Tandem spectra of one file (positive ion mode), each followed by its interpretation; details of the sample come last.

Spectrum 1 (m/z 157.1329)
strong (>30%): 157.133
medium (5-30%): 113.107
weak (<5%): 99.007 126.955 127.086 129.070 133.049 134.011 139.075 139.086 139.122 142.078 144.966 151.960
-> Tentative composition C8H17N2O+. This spectrum alone may not be enough to confirm it. Observed at 0.5 min.

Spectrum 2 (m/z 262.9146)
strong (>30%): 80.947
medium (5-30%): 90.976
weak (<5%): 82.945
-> Likely inorganic or metal-containing ion. Observed at 0.7 min.

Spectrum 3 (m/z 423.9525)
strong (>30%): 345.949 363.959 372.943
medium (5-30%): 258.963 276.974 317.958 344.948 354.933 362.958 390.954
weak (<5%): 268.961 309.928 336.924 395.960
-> Likely inorganic or metal-containing ion. Observed at 0.6 min.

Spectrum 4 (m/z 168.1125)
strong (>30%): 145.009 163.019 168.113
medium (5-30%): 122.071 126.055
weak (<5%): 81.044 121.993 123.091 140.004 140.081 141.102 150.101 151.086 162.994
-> Losses from the precursor: HCN to 141.102, C2H4 to 140.081, C2H6O to 122.071. Fragments with one fitting formula: 151.086 C8H11N2O+, 141.102 C7H13N2O+, 140.081 C6H10N3O+, 123.091 C7H11N2+, 122.071 C6H8N3+, 81.044 C4H5N2+. Observed at 0.6 min.

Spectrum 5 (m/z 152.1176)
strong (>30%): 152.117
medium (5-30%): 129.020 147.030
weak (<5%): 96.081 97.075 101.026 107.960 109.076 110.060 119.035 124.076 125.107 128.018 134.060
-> Tentative composition C8H14N3+. This spectrum alone may not be enough to confirm it. Observed at 0.5 min.

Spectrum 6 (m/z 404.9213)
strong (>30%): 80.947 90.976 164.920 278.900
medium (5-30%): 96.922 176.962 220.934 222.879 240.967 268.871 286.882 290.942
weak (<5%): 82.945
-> Likely inorganic or metal-containing ion. Observed at 0.6 min.

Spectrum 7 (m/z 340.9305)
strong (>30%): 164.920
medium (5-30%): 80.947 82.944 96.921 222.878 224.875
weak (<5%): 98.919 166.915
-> Likely inorganic or metal-containing ion. Observed at 0.7 min.

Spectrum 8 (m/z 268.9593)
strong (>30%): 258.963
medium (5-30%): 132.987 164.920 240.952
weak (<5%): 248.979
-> Likely inorganic or metal-containing ion. Observed at 0.6 min.

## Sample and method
Source given for the study: environmental samples
MS platform: LTQ Orbitrap Elite
Material: bulk seawater dissolved organic matter
Extract: solid phase extraction, PPL 200 mg
Project: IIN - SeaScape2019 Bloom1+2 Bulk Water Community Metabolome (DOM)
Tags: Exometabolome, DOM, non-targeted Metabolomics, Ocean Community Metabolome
